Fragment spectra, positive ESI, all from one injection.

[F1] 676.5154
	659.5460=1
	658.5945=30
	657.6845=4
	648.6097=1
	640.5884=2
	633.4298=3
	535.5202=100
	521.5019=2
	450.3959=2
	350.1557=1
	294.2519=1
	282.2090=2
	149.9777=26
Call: Likely inorganic or metal-containing ion. Estimated probability 0.65. tR 20.7 min.

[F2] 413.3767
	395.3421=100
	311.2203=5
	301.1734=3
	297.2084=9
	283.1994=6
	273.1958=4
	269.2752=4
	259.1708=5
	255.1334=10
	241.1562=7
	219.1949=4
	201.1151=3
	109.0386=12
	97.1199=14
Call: Ion formula C29H49O+; adduct and structure open. A better scan would help confirm this. Some main peaks are unassigned, so the spectrum may be mixed. tR 20.5 min.

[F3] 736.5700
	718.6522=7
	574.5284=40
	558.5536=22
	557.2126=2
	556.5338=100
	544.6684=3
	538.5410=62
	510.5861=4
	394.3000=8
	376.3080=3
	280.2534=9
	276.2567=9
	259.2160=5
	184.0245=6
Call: Ion formula C43H78NO8+; adduct and structure open. A better scan would help confirm this. tR 19.8 min.

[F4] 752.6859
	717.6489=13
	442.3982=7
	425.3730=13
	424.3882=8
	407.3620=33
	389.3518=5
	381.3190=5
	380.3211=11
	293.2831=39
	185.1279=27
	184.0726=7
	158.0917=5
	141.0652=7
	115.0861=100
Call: Mass differences fit H2O + NH3 to 717.6489. Low-mass fragments fit 141.0652 C6H9N2O2+, 115.0861 C5H11N2O+. Formula candidates: C45H90N3O5+ 0.13. tR 20.5 min.

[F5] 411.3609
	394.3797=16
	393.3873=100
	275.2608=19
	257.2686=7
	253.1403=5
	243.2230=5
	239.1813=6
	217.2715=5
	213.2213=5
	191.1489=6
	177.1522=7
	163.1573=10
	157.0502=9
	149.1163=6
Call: Best ion formula, uncertain: C29H47O+. A better scan would help confirm this. Some main peaks are unassigned, so the spectrum may be mixed. tR 20.1 min.

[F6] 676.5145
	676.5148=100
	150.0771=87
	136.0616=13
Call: Likely inorganic or metal-containing ion. A better scan would help confirm this. Estimated probability 0.78. tR 20.5 min.

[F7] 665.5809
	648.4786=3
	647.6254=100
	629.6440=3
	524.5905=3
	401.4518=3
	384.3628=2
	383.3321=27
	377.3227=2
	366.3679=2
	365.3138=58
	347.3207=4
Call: Ion formula C40H77N2O5+; adduct and structure open. A better scan would help confirm this. Some main peaks are unassigned, so the spectrum may be mixed. tR 20.4 min.

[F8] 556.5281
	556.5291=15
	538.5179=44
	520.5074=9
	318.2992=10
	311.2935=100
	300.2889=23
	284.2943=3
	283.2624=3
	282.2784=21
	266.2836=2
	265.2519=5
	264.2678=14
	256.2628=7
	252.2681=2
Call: C34H70NO4+; most likely C34H69NO4 as [M+H]+. No structure assigned. Class: Sphingolipids. Estimated probability 0.75. tR 20.2 min.
Peak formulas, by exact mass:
- 256.2628: C16H34NO+
- 264.2678: C18H34N+
- 265.2519: C18H33O+
- 282.2784: C18H36NO+
- 300.2889: C18H38NO2+
- 311.2935: C20H39O2+
- 318.2992: C18H40NO3+
- 520.5074: C34H66NO2+ (2 H2O lost)
- 538.5179: C34H68NO3+ (H2O lost)
- 556.5291: C34H70NO4+ (precursor)

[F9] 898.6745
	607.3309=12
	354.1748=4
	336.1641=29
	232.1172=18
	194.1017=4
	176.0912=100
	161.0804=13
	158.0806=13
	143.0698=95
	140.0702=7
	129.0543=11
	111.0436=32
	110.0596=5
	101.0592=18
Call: Low-mass fragments fit 161.0804 C7H13O4+, 158.0806 C7H12NO3+, 143.0698 C7H11O3+, 140.0702 C7H10NO2+, 129.0543 C6H9O3+, 111.0436 C6H7O2+, 101.0592 C5H9O2+. tR 20.6 min.

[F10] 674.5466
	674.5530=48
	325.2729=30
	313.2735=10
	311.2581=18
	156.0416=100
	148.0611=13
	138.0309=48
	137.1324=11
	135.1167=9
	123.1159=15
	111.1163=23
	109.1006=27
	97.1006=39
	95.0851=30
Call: C38H77NO6P+; most likely C38H76NO6P as [M+H]+. No structure assigned. Estimated probability 0.81. tR 20.2 min.
Peak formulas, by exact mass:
- 95.0851: C7H11+
- 97.1006: C7H13+
- 109.1006: C8H13+
- 111.1163: C8H15+
- 123.1159: C9H15+
- 135.1167: C10H15+
- 137.1324: C10H17+
- 138.0309: C3H9NO3P+
- 156.0416: C3H11NO4P+
- 311.2581: C19H35O3+
- 313.2735: C19H37O3+
- 325.2729: C20H37O3+
- 674.5530: C38H77NO6P+ (precursor)

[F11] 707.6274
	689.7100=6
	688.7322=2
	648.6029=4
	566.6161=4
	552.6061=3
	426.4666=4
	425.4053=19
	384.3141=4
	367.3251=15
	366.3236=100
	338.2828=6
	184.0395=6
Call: Formula candidates: C43H83N2O5+ 0.68. tR 20.8 min.

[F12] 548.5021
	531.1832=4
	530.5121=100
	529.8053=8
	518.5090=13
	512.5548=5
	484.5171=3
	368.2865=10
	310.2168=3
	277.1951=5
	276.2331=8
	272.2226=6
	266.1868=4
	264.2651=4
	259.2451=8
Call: Ion formula C35H66NO3+; adduct and structure open. A better scan would help confirm this. Some main peaks are unassigned, so the spectrum may be mixed. tR 19.9 min.

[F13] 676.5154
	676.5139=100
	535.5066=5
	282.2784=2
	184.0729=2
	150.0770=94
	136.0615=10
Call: Likely inorganic or metal-containing ion. A better scan would help confirm this. Estimated probability 0.78. tR 20.6 min.

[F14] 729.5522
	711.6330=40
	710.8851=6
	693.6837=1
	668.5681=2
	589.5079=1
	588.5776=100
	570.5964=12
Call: Ion formula C40H78N2O7P+; adduct and structure open. A better scan would help confirm this. tR 20.0 min.

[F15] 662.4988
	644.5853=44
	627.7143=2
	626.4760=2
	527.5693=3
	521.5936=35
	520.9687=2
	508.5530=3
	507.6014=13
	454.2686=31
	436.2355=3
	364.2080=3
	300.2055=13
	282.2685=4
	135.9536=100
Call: Likely inorganic or metal-containing ion. Estimated probability 0.65. tR 19.7 min.

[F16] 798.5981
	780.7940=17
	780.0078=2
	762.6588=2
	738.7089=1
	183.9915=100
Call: Best ion formula, uncertain: C45H85NO8P+. Estimated probability 0.53. tR 20.8 min.
Peak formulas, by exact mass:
- 183.9915: C7H5O4P+•

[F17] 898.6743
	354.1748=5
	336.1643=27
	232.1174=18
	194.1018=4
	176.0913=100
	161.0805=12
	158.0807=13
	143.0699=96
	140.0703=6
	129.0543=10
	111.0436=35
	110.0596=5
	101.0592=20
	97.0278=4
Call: Low-mass fragments fit 161.0805 C7H13O4+, 158.0807 C7H12NO3+, 143.0699 C7H11O3+, 140.0703 C7H10NO2+, 129.0543 C6H9O3+, 111.0436 C6H7O2+, 101.0592 C5H9O2+. tR 20.5 min.

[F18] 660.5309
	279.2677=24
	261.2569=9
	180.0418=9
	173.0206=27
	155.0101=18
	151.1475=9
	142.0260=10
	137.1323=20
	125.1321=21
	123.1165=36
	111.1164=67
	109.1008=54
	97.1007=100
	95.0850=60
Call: Best ion formula, uncertain: C37H75NO6P+. Class: Glycerophospholipids. Estimated probability 0.87. tR 20.2 min.
Peak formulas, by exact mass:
- 95.0850: C7H11+
- 97.1007: C7H13+
- 109.1008: C8H13+
- 111.1164: C8H15+
- 123.1165: C9H15+
- 125.1321: C9H17+
- 137.1323: C10H17+
- 142.0260: C2H9NO4P+
- 151.1475: C11H19+
- 155.0101: C3H8O5P+
- 173.0206: C3H10O6P+
- 180.0418: C5H11NO4P+
- 261.2569: C19H33+
- 279.2677: C19H35O+

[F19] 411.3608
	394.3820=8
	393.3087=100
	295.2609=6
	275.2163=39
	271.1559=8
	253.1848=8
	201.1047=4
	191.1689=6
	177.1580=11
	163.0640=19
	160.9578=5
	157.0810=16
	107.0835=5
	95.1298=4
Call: Best ion formula, uncertain: C29H47O+. A better scan would help confirm this. Some main peaks are unassigned, so the spectrum may be mixed. tR 20.0 min.

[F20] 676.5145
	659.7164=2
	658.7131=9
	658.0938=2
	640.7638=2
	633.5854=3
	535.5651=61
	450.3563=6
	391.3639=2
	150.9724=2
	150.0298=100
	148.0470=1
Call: Likely inorganic or metal-containing ion. A better scan would help confirm this. Estimated probability 0.78. tR 20.5 min.

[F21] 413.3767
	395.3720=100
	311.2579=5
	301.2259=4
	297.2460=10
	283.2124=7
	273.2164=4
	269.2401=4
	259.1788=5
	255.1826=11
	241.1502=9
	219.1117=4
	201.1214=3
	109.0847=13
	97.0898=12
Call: Best ion formula, uncertain: C29H49O+. tR 20.2 min.

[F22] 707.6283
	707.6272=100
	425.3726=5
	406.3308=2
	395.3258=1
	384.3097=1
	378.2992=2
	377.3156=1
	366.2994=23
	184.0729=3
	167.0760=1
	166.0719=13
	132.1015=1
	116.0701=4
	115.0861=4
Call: Best ion formula, uncertain: C43H83N2O5+. Estimated probability 0.56. tR 20.0 min.
Peak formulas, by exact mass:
- 115.0861: C5H11N2O+
- 116.0701: C5H10NO2+
- 132.1015: C6H14NO2+
- 184.0729: C9H12O4+•
- 366.2994: C22H40NO3+
- 377.3156: C23H41N2O2+
- 378.2992: C23H40NO3+
- 384.3097: C22H42NO4+
- 395.3258: C23H43N2O3+
- 406.3308: C25H44NO3+
- 425.3726: C25H49N2O3+
- 707.6272: C43H83N2O5+ (precursor)
Candidates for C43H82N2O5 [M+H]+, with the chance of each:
- CCCCCCCCC=CCCCCCCCC(=O)OC(CCCCCCCCCCC)CCCCCCCC(=O)NC(CCCN)C(=O)O 0.41
- CCCCCCCCC=CC(CCCCCCC(=O)NC(CCCN)C(=O)O)OC(=O)CCCCCCCCCCCCCCCCCCC 0.05
- other 0.54

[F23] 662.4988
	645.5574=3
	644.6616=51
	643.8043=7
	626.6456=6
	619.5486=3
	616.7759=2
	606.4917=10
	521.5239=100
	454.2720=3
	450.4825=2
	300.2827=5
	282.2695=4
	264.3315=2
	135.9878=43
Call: Likely inorganic or metal-containing ion. A better scan would help confirm this. Estimated probability 0.78. tR 20.0 min.

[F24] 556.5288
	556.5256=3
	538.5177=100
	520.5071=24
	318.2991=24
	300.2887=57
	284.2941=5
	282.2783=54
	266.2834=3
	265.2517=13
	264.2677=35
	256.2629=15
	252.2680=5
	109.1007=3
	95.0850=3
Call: Likely the lipid Cer 34:0;O3 (C34H69NO4, [M+H]+). Estimated probability 0.79. tR 20.0 min.
Peak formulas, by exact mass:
- 252.2680: C17H34N+
- 256.2629: C16H34NO+
- 264.2677: C18H34N+
- 265.2517: C18H33O+
- 282.2783: C18H36NO+
- 284.2941: C18H38NO+
- 300.2887: C18H38NO2+
- 318.2991: C18H40NO3+
- 520.5071: C34H66NO2+ (2 H2O lost)
- 538.5177: C34H68NO3+ (H2O lost)
- 556.5256: C34H70NO4+ (precursor)

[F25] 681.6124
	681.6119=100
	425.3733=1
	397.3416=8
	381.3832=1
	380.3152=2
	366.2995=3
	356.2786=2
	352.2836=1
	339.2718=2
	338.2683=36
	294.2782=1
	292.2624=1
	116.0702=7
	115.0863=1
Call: Best ion formula, uncertain: C41H81N2O5+. Estimated probability 0.53. tR 19.7 min.
Peak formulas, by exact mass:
- 116.0702: C5H10NO2+
- 338.2683: C20H36NO3+
- 356.2786: C20H38NO4+
- 366.2995: C22H40NO3+
- 380.3152: C23H42NO3+
- 397.3416: C23H45N2O3+
- 681.6119: C41H81N2O5+ (precursor)
Candidates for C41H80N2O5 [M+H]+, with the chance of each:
- CCCCCCCCCCCCCCCCCC(=O)OC(CCCCCCCCC)CCCCCCCC(=O)NC(CCCN)C(=O)O 0.24
- CCCCCCCCCCCCCCCCCC(=O)OC(CCCCCCCCCCCCCCC)CC(=O)NC(CCCN)C(=O)O 0.11
- 5-amino-2-(9-hexadecanoyloxyicosanoylamino)pentanoic acid, CCCCCCCCCCCCCCCC(=O)OC(CCCCCCCCCCC)CCCCCCCC(=O)NC(CCCN)C(=O)O 0.06
- other 0.59

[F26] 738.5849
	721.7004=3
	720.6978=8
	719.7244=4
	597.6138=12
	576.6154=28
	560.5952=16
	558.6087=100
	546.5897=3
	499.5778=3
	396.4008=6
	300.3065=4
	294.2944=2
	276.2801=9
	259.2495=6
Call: Ion formula C43H80NO8+; adduct and structure open. Class: Sphingolipids. A better scan would help confirm this. Estimated probability 0.98. tR 20.6 min.

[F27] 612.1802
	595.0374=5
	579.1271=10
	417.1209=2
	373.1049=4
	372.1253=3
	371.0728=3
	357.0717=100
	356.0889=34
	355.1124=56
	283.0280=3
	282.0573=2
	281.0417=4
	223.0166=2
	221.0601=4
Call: Likely siloxane background ion. A better scan would help confirm this. Estimated probability 0.93. tR 20.8 min.

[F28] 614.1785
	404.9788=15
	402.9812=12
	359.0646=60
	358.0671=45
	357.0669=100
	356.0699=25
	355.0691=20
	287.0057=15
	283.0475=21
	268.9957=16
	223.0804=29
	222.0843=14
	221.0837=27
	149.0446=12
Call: Formula candidates: C29H32N3O10S+ 0.12. tR 20.8 min.

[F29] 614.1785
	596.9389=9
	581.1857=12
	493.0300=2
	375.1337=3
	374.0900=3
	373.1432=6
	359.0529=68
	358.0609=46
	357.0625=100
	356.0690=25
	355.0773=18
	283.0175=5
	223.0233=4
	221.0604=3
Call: Formula candidates: C29H32N3O10S+ 0.09. tR 20.8 min.

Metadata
Source given for the study: soil microbial community
Instrument: LTQ Orbitrap Velos Pro
Study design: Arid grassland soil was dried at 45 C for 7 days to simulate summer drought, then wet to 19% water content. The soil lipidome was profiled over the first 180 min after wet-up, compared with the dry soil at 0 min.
Material: arid grassland soil
Time: 20 min after wet-up
Treatment: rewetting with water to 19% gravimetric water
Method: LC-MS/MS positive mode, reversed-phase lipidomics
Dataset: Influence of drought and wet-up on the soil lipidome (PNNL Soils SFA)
